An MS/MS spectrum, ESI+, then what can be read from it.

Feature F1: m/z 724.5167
337.2734 <1000> = C21H37O3+
392.2912 <495>
307.2928 <288>
587.5256 <205>
339.2929 <196>
294.3189 <154>
661.4204 <135>
390.2784 <133>
149.1323 <126> = C11H17+
147.1145 <99>
567.3245 <97>
605.3724 <95>
306.2740 <92> = C18H37NNaO+
121.1020 <81> = C9H13+
679.4583 <79>
279.2663 <77>
148.9271 <76>
247.2559 <76>
121.1154 <75>
185.0430 <75>
119.0859 <73> = C9H11+
161.1337 <73>
378.3477 <73>
440.2234 <73>
147.1449 <71>
663.4409 <71>
111.1334 <70>
177.1747 <70>
189.1631 <69> = C14H21+
261.2138 <69>
247.2308 <68>
146.9856 <67>
263.2407 <67>
151.1185 <65>
249.2502 <65>
335.2342 <65>
ID: Tentatively the lipid PE O-34:2 (C39H76NO7P, [M+Na]+). Another ion of the same compound would help confirm this. It comes off at 13.9 min.

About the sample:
Organism: Homo sapiens
MS platform: maXis
Sample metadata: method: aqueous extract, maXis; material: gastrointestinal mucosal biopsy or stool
Project: Human dataset
Tags: Human, Gastrointestinal tract
Repository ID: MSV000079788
